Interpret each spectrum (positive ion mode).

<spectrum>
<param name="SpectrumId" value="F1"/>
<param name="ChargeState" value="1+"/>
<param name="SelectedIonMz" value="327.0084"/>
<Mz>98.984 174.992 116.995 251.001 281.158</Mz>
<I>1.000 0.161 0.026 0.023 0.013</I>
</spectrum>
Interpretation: Ion formula probably C9H19Cl3O4P+. Retention 9.5 min.
Possible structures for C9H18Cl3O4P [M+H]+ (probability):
0.38 Tris(2-chloropropyl) phosphate, CC(Cl)COP(=O)(OCC(C)Cl)OCC(C)Cl
0.17 Tris(1-chloro-2-propyl)phosphate, CC(CCl)OP(=O)(OC(C)CCl)OC(C)CCl
0.06 bis(1-chloropropan-2-yl) 2-chloropropyl phosphate, CC(Cl)COP(=O)(OC(C)CCl)OC(C)CCl
0.04 1-chloropropan-2-yl bis(2-chloropropyl) phosphate, CC(Cl)COP(=O)(OCC(C)Cl)OC(C)CCl
0.04 Tris(3-chloropropyl) phosphate, O=P(OCCCCl)(OCCCCl)OCCCCl
0.31 not listed

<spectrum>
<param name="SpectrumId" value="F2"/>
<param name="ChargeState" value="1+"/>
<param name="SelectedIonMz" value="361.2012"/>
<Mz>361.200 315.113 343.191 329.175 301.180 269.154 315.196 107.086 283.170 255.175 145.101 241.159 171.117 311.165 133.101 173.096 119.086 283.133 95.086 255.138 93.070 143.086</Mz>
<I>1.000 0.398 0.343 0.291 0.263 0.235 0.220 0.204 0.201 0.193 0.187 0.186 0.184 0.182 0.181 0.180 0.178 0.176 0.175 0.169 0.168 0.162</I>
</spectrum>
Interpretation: Ion formula C21H29O5+; adduct and structure open. Retention 9.5 min.
Peak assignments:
361.200 precursor
343.191 C21H27O4+ (H2O lost)
329.175 C20H25O4+ (CH4O lost)
315.196 C20H27O3+ (CH2O2 lost)
311.165 C20H23O3+ (CH6O2 lost)
301.180 C19H25O3+ (C2H4O2 lost)
283.170 C19H23O2+ (C2H6O3 lost)
283.133 C18H19O3+ (C3H10O2 lost)
269.154 C18H21O2+ (C3H8O3 lost)
255.175 C18H23O+
255.138 C17H19O2+
241.159 C17H21O+
173.096 C12H13O+
171.117 C13H15+
145.101 C11H13+
143.086 C11H11+
133.101 C10H13+
119.086 C9H11+
107.086 C8H11+
95.086 C7H11+
93.070 C7H9+
Possible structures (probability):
0.04 C=C1CCC(C)C(C)(CCC2=CC(OC)OC2=O)CC=CC=C1C(=O)O as [M+H]+
0.03 sarcrassin E, COC(=O)C1=CC=C(C(C)C)CCC2=CCCC(C)(OC2=O)C(=O)CC1 as [M+H]+
0.03 Nigakilactone a, COC1=CC(C)C2CC3OC(=O)CC4C(C)C(O)C(O)C(C2(C)C1=O)C34C as [M+H-H2O]+
0.90 not listed

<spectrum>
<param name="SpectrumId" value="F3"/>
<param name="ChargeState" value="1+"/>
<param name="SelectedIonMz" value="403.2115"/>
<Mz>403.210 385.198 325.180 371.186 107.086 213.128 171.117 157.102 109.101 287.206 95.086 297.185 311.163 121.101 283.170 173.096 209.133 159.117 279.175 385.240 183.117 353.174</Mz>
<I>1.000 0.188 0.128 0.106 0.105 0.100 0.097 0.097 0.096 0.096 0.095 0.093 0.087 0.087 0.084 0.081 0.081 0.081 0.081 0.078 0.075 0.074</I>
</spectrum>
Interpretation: Ion formula probably C23H31O6+. Retention 9.5 min.
Peak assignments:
403.210 precursor
371.186 C22H27O5+ (CH4O lost)
353.174 C22H25O4+ (CH6O2 lost)
325.180 C21H25O3+ (C2H6O3 lost)
297.185 C20H25O2+
283.170 C19H23O2+
279.175 C20H23O+
213.128 C15H17O+
209.133 C16H17+
183.117 C14H15+
173.096 C12H13O+
171.117 C13H15+
159.117 C12H15+
157.102 C12H13+
121.101 C9H13+
109.101 C8H13+
107.086 C8H11+
95.086 C7H11+

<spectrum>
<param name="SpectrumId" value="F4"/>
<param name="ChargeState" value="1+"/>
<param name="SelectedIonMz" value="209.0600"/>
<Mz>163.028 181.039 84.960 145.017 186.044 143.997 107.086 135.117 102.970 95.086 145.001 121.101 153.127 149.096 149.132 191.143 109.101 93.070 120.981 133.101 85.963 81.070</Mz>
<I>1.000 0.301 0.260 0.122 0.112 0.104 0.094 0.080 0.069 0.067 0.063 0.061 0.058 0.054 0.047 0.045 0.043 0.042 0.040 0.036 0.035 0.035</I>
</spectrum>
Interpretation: No confident match or formula. Retention 9.5 min.

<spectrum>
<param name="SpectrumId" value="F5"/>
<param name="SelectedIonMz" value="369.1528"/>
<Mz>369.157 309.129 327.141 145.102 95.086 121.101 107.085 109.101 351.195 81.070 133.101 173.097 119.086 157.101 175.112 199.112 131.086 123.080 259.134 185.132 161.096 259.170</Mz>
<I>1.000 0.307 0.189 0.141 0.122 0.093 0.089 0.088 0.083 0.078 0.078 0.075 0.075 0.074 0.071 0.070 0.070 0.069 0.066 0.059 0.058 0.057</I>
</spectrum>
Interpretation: By mass alone: 157.101 C12H13+, 145.102 C11H13+, 133.101 C10H13+, 131.086 C10H11+, 123.080 C8H11O+, 121.101 C9H13+, 119.086 C9H11+, 109.101 C8H13+, 107.085 C8H11+, 95.086 C7H11+, 81.070 C6H9+. Retention 9.6 min.

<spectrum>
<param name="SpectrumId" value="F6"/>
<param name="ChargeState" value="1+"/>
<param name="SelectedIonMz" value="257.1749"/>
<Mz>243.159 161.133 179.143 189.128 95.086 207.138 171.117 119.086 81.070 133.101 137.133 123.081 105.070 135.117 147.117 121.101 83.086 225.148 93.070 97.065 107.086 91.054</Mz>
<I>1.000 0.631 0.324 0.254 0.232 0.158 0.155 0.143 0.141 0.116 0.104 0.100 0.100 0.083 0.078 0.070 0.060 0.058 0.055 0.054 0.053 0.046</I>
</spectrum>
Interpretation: A weak lead: FA 13:2;O2 methyl ester, C14H24O4, [M+H]+. Retention 9.6 min.
Peak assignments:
243.159 C13H23O4+ (CH2 lost)
225.148 C13H21O3+ (CH4O lost)
207.138 C13H19O2+ (CH6O2 lost)
189.128 C13H17O+ (CH8O3 lost)
179.143 C12H19O+ (C2H6O3 lost)
171.117 C13H15+ (CH10O4 lost)
161.133 C12H17+ (C2H8O4 lost)
147.117 C11H15+
137.133 C10H17+
135.117 C10H15+
133.101 C10H13+
123.081 C8H11O+
121.101 C9H13+
119.086 C9H11+
107.086 C8H11+
105.070 C8H9+
97.065 C6H9O+
95.086 C7H11+
93.070 C7H9+
91.054 C7H7+
83.086 C6H11+
81.070 C6H9+

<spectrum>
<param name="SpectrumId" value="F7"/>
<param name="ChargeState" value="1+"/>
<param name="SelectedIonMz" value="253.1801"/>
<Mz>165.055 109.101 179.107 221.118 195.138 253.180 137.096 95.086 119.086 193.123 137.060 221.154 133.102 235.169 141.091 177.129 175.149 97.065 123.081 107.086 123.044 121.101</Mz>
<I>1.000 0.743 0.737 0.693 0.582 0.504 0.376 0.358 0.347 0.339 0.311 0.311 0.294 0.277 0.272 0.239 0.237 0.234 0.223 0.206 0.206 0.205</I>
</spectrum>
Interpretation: Ion formula C15H25O3+; adduct and structure open. Retention 9.6 min.
Peak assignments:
253.180 precursor
235.169 C15H23O2+ (H2O lost)
221.154 C14H21O2+ (CH4O lost)
195.138 C12H19O2+ (C3H6O lost)
193.123 C12H17O2+ (C3H8O lost)
179.107 C11H15O2+ (C4H10O lost)
177.129 C12H17O+ (C3H8O2 lost)
175.149 C13H19+ (C2H6O3 lost)
141.091 C8H13O2+
137.096 C9H13O+
137.060 C8H9O2+
133.102 C10H13+
123.081 C8H11O+
123.044 C7H7O2+
121.101 C9H13+
119.086 C9H11+
109.101 C8H13+
107.086 C8H11+
97.065 C6H9O+
95.086 C7H11+

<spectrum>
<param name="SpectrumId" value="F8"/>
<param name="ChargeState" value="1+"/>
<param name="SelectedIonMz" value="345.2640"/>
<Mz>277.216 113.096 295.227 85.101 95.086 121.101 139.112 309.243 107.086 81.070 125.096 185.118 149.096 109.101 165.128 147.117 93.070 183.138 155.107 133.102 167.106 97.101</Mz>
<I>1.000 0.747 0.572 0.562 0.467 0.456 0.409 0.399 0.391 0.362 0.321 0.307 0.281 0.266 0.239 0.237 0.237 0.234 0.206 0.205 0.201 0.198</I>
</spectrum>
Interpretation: A weak lead: FA 18:1;O3 methyl ester, C19H36O5, [M+H]+. Retention 9.7 min.
Peak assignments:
309.243 C19H33O3+ (2 H2O lost)
295.227 C18H31O3+ (CH6O2 lost)
277.216 C18H29O2+ (CH8O3 lost)
185.118 C10H17O3+
183.138 C11H19O2+
167.106 C10H15O2+
165.128 C11H17O+
155.107 C9H15O2+
149.096 C10H13O+
147.117 C11H15+
139.112 C9H15O+
133.102 C10H13+
125.096 C8H13O+
121.101 C9H13+
113.096 C7H13O+
109.101 C8H13+
107.086 C8H11+
97.101 C7H13+
95.086 C7H11+
93.070 C7H9+
85.101 C6H13+
81.070 C6H9+

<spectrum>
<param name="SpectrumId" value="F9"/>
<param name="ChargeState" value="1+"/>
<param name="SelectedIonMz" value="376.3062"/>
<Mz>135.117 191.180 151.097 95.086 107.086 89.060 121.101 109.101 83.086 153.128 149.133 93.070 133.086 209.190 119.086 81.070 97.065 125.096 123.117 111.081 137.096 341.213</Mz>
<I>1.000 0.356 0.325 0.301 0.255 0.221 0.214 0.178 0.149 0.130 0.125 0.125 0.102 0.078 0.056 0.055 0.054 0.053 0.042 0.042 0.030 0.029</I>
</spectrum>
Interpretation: C20H42NO5+; most likely C20H38O5 as [M+NH4]+. No structure assigned. Retention 9.7 min.
Peak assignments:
191.180 C14H23+
153.128 C10H17O+
151.097 C6H15O4+
149.133 C11H17+
135.117 C10H15+
125.096 C8H13O+
123.117 C9H15+
121.101 C9H13+
119.086 C9H11+
111.081 C7H11O+
109.101 C8H13+
107.086 C8H11+
97.065 C6H9O+
95.086 C7H11+
93.070 C7H9+
83.086 C6H11+
81.070 C6H9+

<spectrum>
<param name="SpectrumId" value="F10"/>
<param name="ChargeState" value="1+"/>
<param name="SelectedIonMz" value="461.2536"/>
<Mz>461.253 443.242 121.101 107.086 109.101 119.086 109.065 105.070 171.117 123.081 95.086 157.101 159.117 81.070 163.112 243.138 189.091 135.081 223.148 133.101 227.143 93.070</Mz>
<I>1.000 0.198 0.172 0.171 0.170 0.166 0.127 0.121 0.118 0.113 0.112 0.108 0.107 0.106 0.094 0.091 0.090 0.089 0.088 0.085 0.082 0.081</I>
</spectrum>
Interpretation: Ion formula C26H37O7+; adduct and structure open. Retention 9.8 min.
Peak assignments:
461.253 precursor
243.138 C16H19O2+
227.143 C16H19O+
223.148 C17H19+
189.091 C12H13O2+
171.117 C13H15+
163.112 C11H15O+
159.117 C12H15+
157.101 C12H13+
135.081 C9H11O+
133.101 C10H13+
123.081 C8H11O+
121.101 C9H13+
119.086 C9H11+
109.101 C8H13+
109.065 C7H9O+
107.086 C8H11+
105.070 C8H9+
95.086 C7H11+
93.070 C7H9+
81.070 C6H9+

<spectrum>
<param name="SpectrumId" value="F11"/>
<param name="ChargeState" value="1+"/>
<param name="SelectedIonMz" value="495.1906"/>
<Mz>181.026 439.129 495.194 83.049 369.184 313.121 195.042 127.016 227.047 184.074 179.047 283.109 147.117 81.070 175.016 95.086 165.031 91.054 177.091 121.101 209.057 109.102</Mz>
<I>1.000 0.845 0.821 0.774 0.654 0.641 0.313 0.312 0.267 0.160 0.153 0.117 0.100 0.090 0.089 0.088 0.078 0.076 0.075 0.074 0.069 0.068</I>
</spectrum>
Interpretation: Precursor loses C4H8 to 439.129. Tentative formulas, best first: C21H37O9P2+ (96% of fragment height). The first would be C21H36O9P2 as [M+H]+. Under C21H37O9P2+: main product ions: 439.129 C17H29O9P2+, 369.184 C19H30O5P+, 313.121 C15H22O5P+, 283.109 C14H20O4P+, 227.047 C10H12O4P+, 209.057 C7H14O5P+, 195.042 C6H12O5P+, 181.026 C5H10O5P+, 179.047 C6H12O4P+, 177.091 C11H13O2+, 175.016 C6H8O4P+, 165.031 C5H10O4P+, 147.117 C11H15+, 127.016 C2H8O4P+, 121.101 C9H13+, 109.102 C8H13+, 95.086 C7H11+, 91.054 C7H7+, 83.049 C5H7O+, 81.070 C6H9+. Retention 9.8 min.

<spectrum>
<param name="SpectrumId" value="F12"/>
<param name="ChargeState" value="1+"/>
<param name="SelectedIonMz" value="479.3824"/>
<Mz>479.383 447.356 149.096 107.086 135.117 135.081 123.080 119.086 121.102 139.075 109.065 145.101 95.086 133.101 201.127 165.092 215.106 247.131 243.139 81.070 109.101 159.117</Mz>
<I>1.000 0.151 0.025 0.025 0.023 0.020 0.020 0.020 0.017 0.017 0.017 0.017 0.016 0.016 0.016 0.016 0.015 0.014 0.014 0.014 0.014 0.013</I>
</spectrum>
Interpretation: Precursor loses CH4O to 447.356. By mass alone: 159.117 C12H15+, 149.096 C10H13O+, 145.101 C11H13+, 135.117 C10H15+, 135.081 C9H11O+, 133.101 C10H13+, 123.080 C8H11O+, 121.102 C9H13+, 119.086 C9H11+, 109.101 C8H13+, 109.065 C7H9O+, 107.086 C8H11+, 95.086 C7H11+, 81.070 C6H9+. Retention 9.8 min.

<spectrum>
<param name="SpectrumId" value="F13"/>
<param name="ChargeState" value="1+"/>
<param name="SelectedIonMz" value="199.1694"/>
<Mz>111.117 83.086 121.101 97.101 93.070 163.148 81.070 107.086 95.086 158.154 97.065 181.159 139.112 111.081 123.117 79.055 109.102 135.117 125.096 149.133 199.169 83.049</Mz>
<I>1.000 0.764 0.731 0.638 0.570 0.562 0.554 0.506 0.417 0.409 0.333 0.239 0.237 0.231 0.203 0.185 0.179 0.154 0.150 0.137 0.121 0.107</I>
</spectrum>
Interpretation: C12H23O2+; most likely C12H22O2 as [M+H]+. No structure assigned. Retention 9.8 min.
Peak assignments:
199.169 precursor
181.159 C12H21O+ (H2O lost)
163.148 C12H19+ (2 H2O lost)
149.133 C11H17+ (CH6O2 lost)
139.112 C9H15O+ (C3H8O lost)
135.117 C10H15+ (C2H8O2 lost)
125.096 C8H13O+ (C4H10O lost)
123.117 C9H15+ (C3H8O2 lost)
121.101 C9H13+ (C3H10O2 lost)
111.117 C8H15+ (C4H8O2 lost)
111.081 C7H11O+ (C5H12O lost)
109.102 C8H13+ (C4H10O2 lost)
107.086 C8H11+ (C4H12O2 lost)
97.101 C7H13+
97.065 C6H9O+
95.086 C7H11+
93.070 C7H9+
83.086 C6H11+
83.049 C5H7O+
81.070 C6H9+
79.055 C6H7+

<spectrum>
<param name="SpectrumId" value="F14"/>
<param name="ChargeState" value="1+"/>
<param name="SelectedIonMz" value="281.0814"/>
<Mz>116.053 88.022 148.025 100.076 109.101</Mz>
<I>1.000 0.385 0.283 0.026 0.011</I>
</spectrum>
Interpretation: Likely S-(diethylcarbamothioylsulfanyl) N,N-diethylcarbamothioate, CCN(CC)C(=O)SSC(=S)N(CC)CC (C10H20N2OS3, [M+H]+). Retention 9.9 min.
Peak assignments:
148.025 C5H10NS2+ (*SC(=S)N(CC)CC)
116.053 C5H10NS+ (*C(=S)N(CC)CC)
88.022 C3H6NS+
Possible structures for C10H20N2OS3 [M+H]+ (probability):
0.73 S-(diethylcarbamothioylsulfanyl) N,N-diethylcarbamothioate, CCN(CC)C(=O)SSC(=S)N(CC)CC
0.27 not listed

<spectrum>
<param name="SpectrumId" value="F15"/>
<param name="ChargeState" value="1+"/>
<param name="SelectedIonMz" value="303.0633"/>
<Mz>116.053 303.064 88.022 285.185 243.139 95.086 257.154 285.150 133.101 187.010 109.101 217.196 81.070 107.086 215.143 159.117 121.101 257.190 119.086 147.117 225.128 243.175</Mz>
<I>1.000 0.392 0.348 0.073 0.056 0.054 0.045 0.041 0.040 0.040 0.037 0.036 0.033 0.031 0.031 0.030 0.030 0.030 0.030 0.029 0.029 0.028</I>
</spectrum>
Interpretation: [M+Na]+ of C10H20N2OS3; best candidate, uncertain: S-(diethylcarbamothioylsulfanyl) N,N-diethylcarbamothioate, CCN(CC)C(=O)SSC(=S)N(CC)CC. Another ion of the same compound would help confirm this. Retention 9.9 min.
Peak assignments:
303.064 precursor
116.053 C5H10NS+
95.086 C7H11+
88.022 C3H6NS+

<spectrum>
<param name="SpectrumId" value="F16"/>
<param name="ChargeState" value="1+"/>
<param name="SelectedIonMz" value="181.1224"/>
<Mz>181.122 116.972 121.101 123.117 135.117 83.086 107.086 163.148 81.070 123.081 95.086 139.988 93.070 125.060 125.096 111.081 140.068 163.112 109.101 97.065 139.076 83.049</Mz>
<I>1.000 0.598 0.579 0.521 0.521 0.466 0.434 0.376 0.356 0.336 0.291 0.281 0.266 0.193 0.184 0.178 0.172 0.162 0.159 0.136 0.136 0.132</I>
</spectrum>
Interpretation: C11H17O2+; most likely C11H16O2 as [M+H]+. No structure assigned. Retention 10.0 min.
Peak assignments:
181.122 precursor
163.112 C11H15O+ (H2O lost)
139.076 C8H11O2+ (C3H6 lost)
135.117 C10H15+ (CH2O2 lost)
125.096 C8H13O+ (C3H4O lost)
125.060 C7H9O2+ (C4H8 lost)
123.117 C9H15+ (C2H2O2 lost)
123.081 C8H11O+ (C3H6O lost)
121.101 C9H13+ (C2H4O2 lost)
111.081 C7H11O+ (C4H6O lost)
109.101 C8H13+ (C3H4O2 lost)
107.086 C8H11+ (C3H6O2 lost)
97.065 C6H9O+ (C5H8O lost)
95.086 C7H11+ (C4H6O2 lost)
93.070 C7H9+ (C4H8O2 lost)
83.086 C6H11+ (C5H6O2 lost)
83.049 C5H7O+ (C6H10O lost)
81.070 C6H9+

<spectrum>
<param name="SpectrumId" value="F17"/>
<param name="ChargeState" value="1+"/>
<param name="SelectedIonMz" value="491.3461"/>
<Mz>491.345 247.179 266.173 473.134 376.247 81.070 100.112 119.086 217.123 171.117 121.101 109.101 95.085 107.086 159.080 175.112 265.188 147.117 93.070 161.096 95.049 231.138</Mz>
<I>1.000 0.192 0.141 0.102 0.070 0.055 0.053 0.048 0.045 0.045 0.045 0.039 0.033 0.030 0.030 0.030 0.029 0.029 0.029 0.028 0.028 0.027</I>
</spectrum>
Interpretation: Ion formula probably C26H48N2NaO5+. Retention 10.0 min.
Peak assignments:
491.345 precursor
376.247 C20H35NNaO4+
266.173 C13H25NNaO3+
265.188 C13H26N2NaO2+
247.179 C13H24N2NaO+
231.138 C15H19O2+
217.123 C14H17O2+
175.112 C12H15O+
171.117 C13H15+
161.096 C11H13O+
159.080 C11H11O+
147.117 C11H15+
121.101 C9H13+
119.086 C9H11+
109.101 C8H13+
107.086 C8H11+
100.112 C6H14N+
95.085 C7H11+
95.049 C6H7O+
93.070 C7H9+
81.070 C6H9+

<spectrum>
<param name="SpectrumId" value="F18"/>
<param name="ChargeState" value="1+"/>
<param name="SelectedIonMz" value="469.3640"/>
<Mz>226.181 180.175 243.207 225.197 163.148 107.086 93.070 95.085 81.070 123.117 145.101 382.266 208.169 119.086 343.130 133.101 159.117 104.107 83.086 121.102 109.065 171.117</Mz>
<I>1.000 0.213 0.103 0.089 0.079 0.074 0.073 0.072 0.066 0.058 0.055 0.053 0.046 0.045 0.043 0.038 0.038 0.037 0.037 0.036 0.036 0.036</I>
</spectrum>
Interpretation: C26H49N2O5+; most likely C26H48N2O5 as [M+H]+. No structure assigned. Retention 10.0 min.
Peak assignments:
243.207 C13H27N2O2+
226.181 C13H24NO2+
225.197 C13H25N2O+
208.169 C13H22NO+
180.175 C12H22N+
163.148 C12H19+
145.101 C11H13+
123.117 C9H15+
119.086 C9H11+
107.086 C8H11+
95.085 C7H11+
93.070 C7H9+
81.070 C6H9+
Possible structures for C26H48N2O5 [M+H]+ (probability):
0.13 NC(=O)CCCCCCCCCCCC(=O)NC(=O)CCCCCCCCCCCC(=O)O (in silico)
0.87 not listed

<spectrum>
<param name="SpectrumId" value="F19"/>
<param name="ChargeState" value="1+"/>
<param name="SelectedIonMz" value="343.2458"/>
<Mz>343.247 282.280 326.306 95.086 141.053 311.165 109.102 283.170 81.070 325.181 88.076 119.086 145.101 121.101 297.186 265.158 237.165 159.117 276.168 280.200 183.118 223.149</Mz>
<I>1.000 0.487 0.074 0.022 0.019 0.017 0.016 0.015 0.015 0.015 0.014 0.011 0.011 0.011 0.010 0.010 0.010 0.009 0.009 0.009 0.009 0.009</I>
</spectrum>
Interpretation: Ion formula C17H36NaO5+; adduct and structure open. Another ion of the same compound would help confirm this. Retention 10.1 min.

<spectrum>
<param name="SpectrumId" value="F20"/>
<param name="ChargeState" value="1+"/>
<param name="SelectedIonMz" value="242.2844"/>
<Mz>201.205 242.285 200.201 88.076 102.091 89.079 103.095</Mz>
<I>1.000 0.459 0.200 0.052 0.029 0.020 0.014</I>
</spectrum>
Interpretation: Ion formula C16H36N+; adduct and structure open. Some main peaks are unassigned, so the spectrum may be mixed. Retention 10.1 min.

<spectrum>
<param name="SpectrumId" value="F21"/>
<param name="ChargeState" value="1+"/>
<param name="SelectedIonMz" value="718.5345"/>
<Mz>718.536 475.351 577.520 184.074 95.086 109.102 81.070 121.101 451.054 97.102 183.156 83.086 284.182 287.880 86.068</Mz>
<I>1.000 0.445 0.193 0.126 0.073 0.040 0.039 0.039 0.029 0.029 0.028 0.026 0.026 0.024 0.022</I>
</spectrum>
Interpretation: By mass alone: 121.101 C9H13+, 109.102 C8H13+, 97.102 C7H13+, 95.086 C7H11+, 83.086 C6H11+, 81.070 C6H9+. Retention 10.2 min.

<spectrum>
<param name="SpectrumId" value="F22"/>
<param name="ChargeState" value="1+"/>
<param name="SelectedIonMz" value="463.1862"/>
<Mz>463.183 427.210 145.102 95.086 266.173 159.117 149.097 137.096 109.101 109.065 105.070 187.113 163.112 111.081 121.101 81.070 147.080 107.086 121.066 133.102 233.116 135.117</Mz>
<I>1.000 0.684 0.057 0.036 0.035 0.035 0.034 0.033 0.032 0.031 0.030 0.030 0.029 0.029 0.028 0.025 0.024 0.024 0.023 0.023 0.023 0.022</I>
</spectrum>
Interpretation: Precursor loses HCl to 427.210. By mass alone: 159.117 C12H15+, 145.102 C11H13+, 95.086 C7H11+. Retention 10.3 min.

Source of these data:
Source given for the study: environmental samples
Instrument: Q Exactive
Extract: solid phase extraction (PPL), methanol
Material: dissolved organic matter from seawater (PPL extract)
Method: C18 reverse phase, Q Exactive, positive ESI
Study: Lab ETNP 2017 and 2018
